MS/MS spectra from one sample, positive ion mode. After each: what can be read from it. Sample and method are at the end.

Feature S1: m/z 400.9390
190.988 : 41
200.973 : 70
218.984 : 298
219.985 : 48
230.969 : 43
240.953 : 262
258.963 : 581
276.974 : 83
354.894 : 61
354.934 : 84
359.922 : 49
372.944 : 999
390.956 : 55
Reads as inorganic or metal-containing ion. (p = 0.80). tR 34 s.

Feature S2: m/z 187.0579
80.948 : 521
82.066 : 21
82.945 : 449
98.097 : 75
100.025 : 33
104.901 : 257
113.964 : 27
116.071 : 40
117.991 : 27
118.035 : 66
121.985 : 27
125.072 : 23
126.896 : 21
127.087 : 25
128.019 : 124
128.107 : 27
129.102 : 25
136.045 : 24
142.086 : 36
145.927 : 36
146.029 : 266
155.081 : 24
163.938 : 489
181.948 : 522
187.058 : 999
Ion formula probably C6H12NaO5+. The call may need more than this one scan. Much of the strong signal is not assigned to this ion. tR 43 s.

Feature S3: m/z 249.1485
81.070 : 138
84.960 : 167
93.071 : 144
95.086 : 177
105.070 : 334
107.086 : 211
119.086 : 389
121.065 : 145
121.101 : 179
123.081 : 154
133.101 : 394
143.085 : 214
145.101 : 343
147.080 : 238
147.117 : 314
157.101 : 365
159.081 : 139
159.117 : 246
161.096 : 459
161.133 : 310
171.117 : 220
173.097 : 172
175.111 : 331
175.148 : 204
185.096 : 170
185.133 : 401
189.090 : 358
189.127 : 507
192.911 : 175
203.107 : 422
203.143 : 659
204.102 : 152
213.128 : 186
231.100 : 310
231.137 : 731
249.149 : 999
Likely formula C15H20O3 ([M+H]+, ion C15H21O3+). (p = 0.93). tR 29 s.
Annotated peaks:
- 249.149 C15H21O3+ precursor
- 213.128 C15H17O+ loss of 2 H2O
- 203.143 C14H19O+ loss of CH2O2
- 203.107 C13H15O2+ loss of C2H6O
- 189.127 C13H17O+ loss of C2H4O2
- 185.133 C14H17+ loss of CH2O2 + H2O
- 185.096 C13H13O+ loss of C2H8O2
- 175.148 C13H19+ loss of C2H2O3
- 175.111 C12H15O+ loss of C3H6O2
- 171.117 C13H15+ loss of C2H6O3
- 161.133 C12H17+ loss of C3H4O3
- 159.117 C12H15+ loss of C3H6O3
- 159.081 C11H11O+ loss of C4H10O2
- 157.101 C12H13+ loss of C3H8O3
- 147.117 C11H15+
- 147.080 C10H11O+
- 143.085 C11H11+
- 121.065 C8H9O+
- 119.086 C9H11+
- 107.086 C8H11+
- 105.070 C8H9+
- 95.086 C7H11+
- 93.071 C7H9+
- 81.070 C6H9+

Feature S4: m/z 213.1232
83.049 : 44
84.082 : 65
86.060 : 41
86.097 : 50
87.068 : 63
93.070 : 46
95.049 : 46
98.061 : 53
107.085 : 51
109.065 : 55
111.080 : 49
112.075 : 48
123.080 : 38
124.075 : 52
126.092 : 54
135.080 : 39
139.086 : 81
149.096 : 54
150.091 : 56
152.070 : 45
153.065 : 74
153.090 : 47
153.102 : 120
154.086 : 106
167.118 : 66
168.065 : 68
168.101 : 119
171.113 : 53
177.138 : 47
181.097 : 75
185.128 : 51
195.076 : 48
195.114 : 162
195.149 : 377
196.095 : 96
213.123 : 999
The ion is C10H17N2O3+. (p = 0.99). tR 63 s.
Annotated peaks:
- 213.123 C10H17N2O3+ precursor
- 195.114 C10H15N2O2+ loss of H2O
- 185.128 C9H17N2O2+ loss of CO
- 181.097 C9H13N2O2+ loss of CH4O
- 171.113 C8H15N2O2+ loss of C2H2O
- 168.101 C9H14NO2+ loss of CH3NO
- 168.065 C8H10NO3+ loss of C2H7N
- 167.118 C9H15N2O+ loss of CH2O2
- 154.086 C8H12NO2+ loss of C2H5NO
- 153.102 C8H13N2O+ loss of C2H4O2
- 153.090 C9H13O2+ loss of CH4N2O
- 153.065 C7H9N2O2+ loss of C3H8O
- 152.070 C8H10NO2+ loss of C2H7NO
- 150.091 C9H12NO+ loss of CH5NO2
- 139.086 C7H11N2O+ loss of C3H6O2
- 126.092 C7H12NO+ loss of C3H5NO2
- 124.075 C7H10NO+ loss of C3H7NO2
- 112.075 C6H10NO+
- 111.080 C7H11O+
- 109.065 C7H9O+
- 107.085 C8H11+
- 98.061 C5H8NO+
- 95.049 C6H7O+
- 93.070 C7H9+
- 86.097 C5H12N+
- 86.060 C4H8NO+
- 84.082 C5H10N+
- 83.049 C5H7O+

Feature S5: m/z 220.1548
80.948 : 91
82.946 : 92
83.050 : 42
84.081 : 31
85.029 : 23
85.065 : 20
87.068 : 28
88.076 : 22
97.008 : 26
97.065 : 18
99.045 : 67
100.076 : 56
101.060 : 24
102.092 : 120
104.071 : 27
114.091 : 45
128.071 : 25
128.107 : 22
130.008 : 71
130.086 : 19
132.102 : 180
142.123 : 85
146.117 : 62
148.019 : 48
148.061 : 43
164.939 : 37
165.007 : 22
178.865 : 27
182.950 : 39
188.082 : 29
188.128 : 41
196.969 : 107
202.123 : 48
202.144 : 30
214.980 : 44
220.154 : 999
Likely formula C10H21NO4 ([M+H]+, ion C10H22NO4+). (p = 0.76). tR 42 s.
Annotated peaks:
- 220.154 C10H22NO4+ precursor
- 202.144 C10H20NO3+ loss of H2O
- 188.128 C9H18NO3+ loss of CH4O
- 148.061 C5H10NO4+ loss of C5H12
- 146.117 C7H16NO2+ loss of C3H6O2
- 142.123 C8H16NO+ loss of C2H6O3
- 132.102 C6H14NO2+ loss of C4H8O2
- 130.086 C6H12NO2+ loss of C4H10O2
- 128.107 C7H14NO+ loss of C3H8O3
- 114.091 C6H12NO+
- 104.071 C4H10NO2+
- 102.092 C5H12NO+
- 101.060 C5H9O2+
- 100.076 C5H10NO+
- 99.045 C5H7O2+
- 97.065 C6H9O+
- 88.076 C4H10NO+
- 85.065 C5H9O+
- 85.029 C4H5O2+
- 84.081 C5H10N+
- 83.050 C5H7O+

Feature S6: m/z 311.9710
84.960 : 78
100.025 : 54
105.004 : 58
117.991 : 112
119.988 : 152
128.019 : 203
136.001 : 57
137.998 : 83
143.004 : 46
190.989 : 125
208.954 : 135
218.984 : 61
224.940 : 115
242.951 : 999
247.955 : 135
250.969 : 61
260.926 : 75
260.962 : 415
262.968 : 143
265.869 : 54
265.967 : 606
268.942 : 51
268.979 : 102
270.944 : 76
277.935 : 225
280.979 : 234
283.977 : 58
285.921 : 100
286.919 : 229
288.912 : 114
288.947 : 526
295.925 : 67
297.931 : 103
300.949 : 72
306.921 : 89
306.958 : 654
Reads as inorganic or metal-containing ion. (p = 0.65). tR 35 s.

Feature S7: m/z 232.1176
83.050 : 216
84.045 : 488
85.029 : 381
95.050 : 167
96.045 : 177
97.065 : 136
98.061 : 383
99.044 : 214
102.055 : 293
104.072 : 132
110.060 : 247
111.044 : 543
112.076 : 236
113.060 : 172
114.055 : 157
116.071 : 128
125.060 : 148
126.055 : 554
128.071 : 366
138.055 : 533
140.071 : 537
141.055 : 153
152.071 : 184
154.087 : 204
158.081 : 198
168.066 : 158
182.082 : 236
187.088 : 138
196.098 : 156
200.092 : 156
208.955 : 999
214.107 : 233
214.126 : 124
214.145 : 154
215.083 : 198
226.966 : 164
The ion is C10H18NO5+. (p = 1.00). tR 91 s.
Annotated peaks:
- 214.107 C10H16NO4+ loss of H2O
- 200.092 C9H14NO4+ loss of CH4O
- 196.098 C10H14NO3+ loss of 2 H2O
- 182.082 C9H12NO3+ loss of CH6O2
- 168.066 C8H10NO3+ loss of C2H8O2
- 158.081 C7H12NO3+ loss of C3H6O2
- 154.087 C8H12NO2+ loss of C2H6O3
- 152.071 C8H10NO2+ loss of C2H8O3
- 141.055 C7H9O3+ loss of C3H9NO2
- 140.071 C7H10NO2+ loss of C3H8O3
- 138.055 C7H8NO2+ loss of C3H10O3
- 128.071 C6H10NO2+
- 126.055 C6H8NO2+
- 125.060 C7H9O2+
- 116.071 C5H10NO2+
- 114.055 C5H8NO2+
- 113.060 C6H9O2+
- 112.076 C6H10NO+
- 111.044 C6H7O2+
- 110.060 C6H8NO+
- 102.055 C4H8NO2+
- 99.044 C5H7O2+
- 98.061 C5H8NO+
- 97.065 C6H9O+
- 96.045 C5H6NO+
- 95.050 C6H7O+
- 85.029 C4H5O2+
- 84.045 C4H6NO+
- 83.050 C5H7O+

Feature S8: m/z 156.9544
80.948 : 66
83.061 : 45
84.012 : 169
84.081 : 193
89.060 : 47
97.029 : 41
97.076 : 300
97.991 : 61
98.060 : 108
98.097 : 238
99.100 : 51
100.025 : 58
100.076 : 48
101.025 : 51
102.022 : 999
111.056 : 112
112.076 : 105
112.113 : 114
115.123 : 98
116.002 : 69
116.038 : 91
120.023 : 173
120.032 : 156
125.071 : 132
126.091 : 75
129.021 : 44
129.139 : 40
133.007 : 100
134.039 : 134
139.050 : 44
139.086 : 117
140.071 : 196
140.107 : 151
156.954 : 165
Unknown. tR 41 s.

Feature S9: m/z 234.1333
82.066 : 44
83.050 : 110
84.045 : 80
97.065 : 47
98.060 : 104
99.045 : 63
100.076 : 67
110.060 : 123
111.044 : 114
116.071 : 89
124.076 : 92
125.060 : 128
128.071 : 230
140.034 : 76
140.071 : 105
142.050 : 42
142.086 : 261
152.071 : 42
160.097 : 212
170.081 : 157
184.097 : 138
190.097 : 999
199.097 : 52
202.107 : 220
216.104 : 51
Likely formula C10H19NO5 ([M+H]+, ion C10H20NO5+). (p = 0.91). tR 114 s.
Annotated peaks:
- 202.107 C9H16NO4+ loss of CH4O
- 199.097 C10H15O4+ loss of H2O + NH3
- 184.097 C9H14NO3+ loss of CH6O2
- 170.081 C8H12NO3+ loss of C2H8O2
- 160.097 C7H14NO3+ loss of C3H6O2
- 152.071 C8H10NO2+ loss of C2H10O3
- 142.086 C7H12NO2+ loss of C3H8O3
- 140.071 C7H10NO2+ loss of C3H10O3
- 128.071 C6H10NO2+
- 125.060 C7H9O2+
- 124.076 C7H10NO+
- 116.071 C5H10NO2+
- 111.044 C6H7O2+
- 110.060 C6H8NO+
- 100.076 C5H10NO+
- 99.045 C5H7O2+
- 98.060 C5H8NO+
- 97.065 C6H9O+
- 84.045 C4H6NO+
- 83.050 C5H7O+
- 82.066 C5H8N+

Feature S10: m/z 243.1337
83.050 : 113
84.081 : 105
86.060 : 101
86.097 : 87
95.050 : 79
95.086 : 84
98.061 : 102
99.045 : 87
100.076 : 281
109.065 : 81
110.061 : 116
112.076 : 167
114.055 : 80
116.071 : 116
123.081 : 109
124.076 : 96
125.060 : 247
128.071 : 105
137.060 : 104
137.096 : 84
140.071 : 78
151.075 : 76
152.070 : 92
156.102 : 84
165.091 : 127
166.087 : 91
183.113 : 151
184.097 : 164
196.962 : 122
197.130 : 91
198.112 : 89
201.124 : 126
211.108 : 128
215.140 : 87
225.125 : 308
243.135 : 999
The ion is C11H19N2O4+. (p = 0.98). tR 100 s.
Annotated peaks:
- 243.135 C11H19N2O4+ precursor
- 211.108 C10H15N2O3+ loss of CH4O
- 201.124 C9H17N2O3+ loss of C2H2O
- 198.112 C10H16NO3+ loss of CH3NO
- 184.097 C9H14NO3+ loss of C2H5NO
- 183.113 C9H15N2O2+ loss of C2H4O2
- 166.087 C9H12NO2+ loss of C2H7NO2
- 165.091 C10H13O2+ loss of CH6N2O2
- 156.102 C8H14NO2+ loss of C3H5NO2
- 152.070 C8H10NO2+ loss of C3H9NO2
- 151.075 C9H11O2+ loss of C2H8N2O2
- 140.071 C7H10NO2+
- 137.096 C9H13O+
- 137.060 C8H9O2+
- 128.071 C6H10NO2+
- 125.060 C7H9O2+
- 124.076 C7H10NO+
- 116.071 C5H10NO2+
- 114.055 C5H8NO2+
- 112.076 C6H10NO+
- 110.061 C6H8NO+
- 109.065 C7H9O+
- 100.076 C5H10NO+
- 99.045 C5H7O2+
- 98.061 C5H8NO+
- 95.086 C7H11+
- 95.050 C6H7O+
- 86.097 C5H12N+
- 86.060 C4H8NO+
- 84.081 C5H10N+
- 83.050 C5H7O+

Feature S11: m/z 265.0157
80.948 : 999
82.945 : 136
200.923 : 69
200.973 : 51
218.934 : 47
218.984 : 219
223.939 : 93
Reads as inorganic or metal-containing ion. (p = 0.80). tR 37 s.

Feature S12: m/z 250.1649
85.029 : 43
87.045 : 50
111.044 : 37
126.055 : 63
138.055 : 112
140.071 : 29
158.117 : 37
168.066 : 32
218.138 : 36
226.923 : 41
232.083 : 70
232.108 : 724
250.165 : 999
By mass alone: 87.045 C4H7O2+. tR 57 s.

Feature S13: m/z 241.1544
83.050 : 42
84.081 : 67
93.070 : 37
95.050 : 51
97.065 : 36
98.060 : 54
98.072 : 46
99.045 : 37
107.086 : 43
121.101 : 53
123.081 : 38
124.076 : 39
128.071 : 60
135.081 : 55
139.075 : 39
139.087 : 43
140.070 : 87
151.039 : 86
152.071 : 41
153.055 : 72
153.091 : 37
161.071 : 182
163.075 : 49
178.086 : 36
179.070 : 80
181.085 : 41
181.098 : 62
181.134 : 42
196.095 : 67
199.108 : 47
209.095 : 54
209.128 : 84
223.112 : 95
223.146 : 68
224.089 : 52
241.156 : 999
Ion formula probably C12H21N2O3+. (p = 0.90). tR 117 s.
Annotated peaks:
- 241.156 C12H21N2O3+ precursor
- 209.128 C11H17N2O2+ loss of CH4O
- 199.108 C9H15N2O3+ loss of C3H6
- 181.134 C10H17N2O+ loss of C2H4O2
- 181.085 C10H13O3+ loss of C2H8N2
- 178.086 C10H12NO2+ loss of C2H9NO
- 161.071 C9H9N2O+ loss of C3H12O2
- 153.091 C9H13O2+ loss of C3H8N2O
- 153.055 C8H9O3+ loss of C4H12N2
- 152.071 C8H10NO2+ loss of C4H11NO
- 140.070 C7H10NO2+
- 139.087 C7H11N2O+
- 139.075 C8H11O2+
- 128.071 C6H10NO2+
- 124.076 C7H10NO+
- 107.086 C8H11+
- 99.045 C5H7O2+
- 98.060 C5H8NO+
- 97.065 C6H9O+
- 95.050 C6H7O+
- 93.070 C7H9+
- 84.081 C5H10N+
- 83.050 C5H7O+

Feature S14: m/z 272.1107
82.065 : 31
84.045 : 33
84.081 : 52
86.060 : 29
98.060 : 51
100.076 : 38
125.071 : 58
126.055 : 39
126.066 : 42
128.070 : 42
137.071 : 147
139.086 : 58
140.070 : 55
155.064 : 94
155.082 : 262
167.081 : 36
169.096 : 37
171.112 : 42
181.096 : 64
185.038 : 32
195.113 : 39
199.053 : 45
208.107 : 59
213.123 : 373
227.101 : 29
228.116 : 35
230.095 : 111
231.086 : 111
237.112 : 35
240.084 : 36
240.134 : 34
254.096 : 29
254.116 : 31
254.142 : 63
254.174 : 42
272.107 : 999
Losses from the precursor: C5H8O4 to 140.070. By mass alone: 167.081 C8H11N2O2+, 155.082 C7H11N2O2+, 137.071 C7H9N2O+, 128.070 C6H10NO2+, 126.066 C5H8N3O+, 125.071 C6H9N2O+, 100.076 C5H10NO+, 98.060 C5H8NO+, 86.060 C4H8NO+, 84.081 C5H10N+, 84.045 C4H6NO+, 82.065 C5H8N+. tR 65 s.

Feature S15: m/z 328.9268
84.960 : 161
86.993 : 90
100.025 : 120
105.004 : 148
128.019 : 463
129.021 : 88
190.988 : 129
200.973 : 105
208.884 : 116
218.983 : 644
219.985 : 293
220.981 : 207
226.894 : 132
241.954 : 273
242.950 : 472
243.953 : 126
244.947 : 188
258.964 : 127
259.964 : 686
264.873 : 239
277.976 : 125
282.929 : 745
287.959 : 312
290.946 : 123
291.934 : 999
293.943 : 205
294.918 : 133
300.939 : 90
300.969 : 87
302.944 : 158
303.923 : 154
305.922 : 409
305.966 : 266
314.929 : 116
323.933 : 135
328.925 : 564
Reads as inorganic or metal-containing ion. (p = 0.80). tR 34 s.

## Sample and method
Source given for the study: environmental samples
Instrument: Q Exactive
Preparation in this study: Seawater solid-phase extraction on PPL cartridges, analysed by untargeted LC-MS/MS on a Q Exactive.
Extract: PPL solid-phase extraction
Material: coastal sea water DOM
Title: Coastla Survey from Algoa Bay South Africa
